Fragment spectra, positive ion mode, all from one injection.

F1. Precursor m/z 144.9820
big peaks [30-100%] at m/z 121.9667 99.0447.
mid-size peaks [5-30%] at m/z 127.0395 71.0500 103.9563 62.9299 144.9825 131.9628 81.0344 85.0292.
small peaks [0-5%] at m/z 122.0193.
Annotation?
Likely inorganic or metal-containing ion. A better scan would help confirm this. Confidence 0.78. Elutes at 641 s.

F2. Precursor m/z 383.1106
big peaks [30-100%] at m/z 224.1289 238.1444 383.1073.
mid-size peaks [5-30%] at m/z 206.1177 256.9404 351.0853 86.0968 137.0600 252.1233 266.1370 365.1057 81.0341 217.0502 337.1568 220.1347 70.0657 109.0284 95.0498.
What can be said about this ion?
Losses from the precursor: CH4O to 351.0853. Small ions: 109.0284 C6H5O2+, 95.0498 C6H7O+, 86.0968 C5H12N+, 81.0341 C5H5O+, 70.0657 C4H8N+. Elutes at 641 s.

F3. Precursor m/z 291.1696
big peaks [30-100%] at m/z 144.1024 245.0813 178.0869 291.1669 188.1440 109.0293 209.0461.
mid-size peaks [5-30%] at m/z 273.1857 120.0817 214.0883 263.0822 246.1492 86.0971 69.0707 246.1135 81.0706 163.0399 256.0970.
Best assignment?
Likely calcium adduct ion: CaC10H27N4O3+. Confidence 0.52. Elutes at 641 s.

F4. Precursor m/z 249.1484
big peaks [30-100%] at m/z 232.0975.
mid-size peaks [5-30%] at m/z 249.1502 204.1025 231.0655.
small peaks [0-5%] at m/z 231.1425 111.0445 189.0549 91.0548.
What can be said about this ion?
Best ion formula, uncertain: C15H21O3+. The call may need more than this one scan. Some main peaks are unassigned, so the spectrum may be mixed. Elutes at 641 s.

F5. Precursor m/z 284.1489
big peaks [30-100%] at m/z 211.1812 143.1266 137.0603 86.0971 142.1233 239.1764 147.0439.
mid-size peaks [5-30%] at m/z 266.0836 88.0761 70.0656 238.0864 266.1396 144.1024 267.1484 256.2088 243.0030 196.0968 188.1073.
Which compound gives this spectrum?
Best ion formula, uncertain: C14H22NO5+. This ion alone may not settle the call. Confidence 0.79. Elutes at 641 s.
Peak formulas, by exact mass: 70.0656 C4H8N+; 86.0971 C5H12N+ loss of C9H10O5; 88.0761 C4H10NO+ loss of C10H12O4; 137.0603 C8H9O2+ loss of C6H13NO3; 142.1233 C8H16NO+ loss of C6H6O4; 144.1024 C7H14NO2+ loss of C7H8O3; 147.0439 C9H7O2+ loss of C5H15NO3; 188.1073 C12H14NO+ loss of C2H8O4; 196.0968 C10H14NO3+ loss of C4H8O2; 266.1396 C14H20NO4+ loss of H2O; 267.1484 C14H21NO4+•

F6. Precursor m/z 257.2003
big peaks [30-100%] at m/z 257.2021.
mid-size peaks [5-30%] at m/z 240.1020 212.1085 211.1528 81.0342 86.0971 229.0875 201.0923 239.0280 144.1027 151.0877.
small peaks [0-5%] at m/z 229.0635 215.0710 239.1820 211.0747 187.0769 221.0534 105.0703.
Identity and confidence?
Small ions: 105.0703 C8H9+, 86.0971 C5H12N+. Elutes at 640 s.

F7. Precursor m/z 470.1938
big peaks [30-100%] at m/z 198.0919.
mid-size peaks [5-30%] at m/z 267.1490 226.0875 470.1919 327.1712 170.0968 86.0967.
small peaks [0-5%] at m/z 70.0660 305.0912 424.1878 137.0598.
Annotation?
Small ions: 170.0968 C12H12N+, 86.0967 C5H12N+. Elutes at 641 s.

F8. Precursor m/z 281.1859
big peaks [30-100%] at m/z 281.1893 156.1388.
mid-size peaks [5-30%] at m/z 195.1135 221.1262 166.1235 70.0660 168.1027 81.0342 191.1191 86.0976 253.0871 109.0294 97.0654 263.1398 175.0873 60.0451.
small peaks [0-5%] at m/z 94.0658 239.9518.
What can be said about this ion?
Ranked ion formulas (unconfirmed): C15H25N2O3+ (score 0.59, explains 69%). The first would be C15H24N2O3 as [M+H]+. If C15H25N2O3+: assigned ions: 195.1135 C10H15N2O2+, 191.1191 C11H15N2O+, 168.1027 C9H14NO2+, 166.1235 C10H16NO+, 156.1388 C9H18NO+, 109.0294 C6H5O2+, 97.0654 C6H9O+, 94.0658 C6H8N+, 86.0976 C5H12N+, 81.0342 C5H5O+, 70.0660 C4H8N+, 60.0451 C2H6NO+. Elutes at 641 s.

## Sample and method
Source given for the study: cereal vinegar sediment (food)
Instrument: Q Exactive HF-X
Study design: Untargeted LC-MS/MS profiling of the metabolite composition of cereal vinegar sediment, a precipitate from traditional grain vinegar. Runs are replicate extracts of the same sediment in positive mode; the hepatoprotective mouse study is not part of these runs.
This injection: extract: 80% methanol; method: positive mode, HSS T3, Q Exactive HF-X; material: cereal vinegar sediment
Title: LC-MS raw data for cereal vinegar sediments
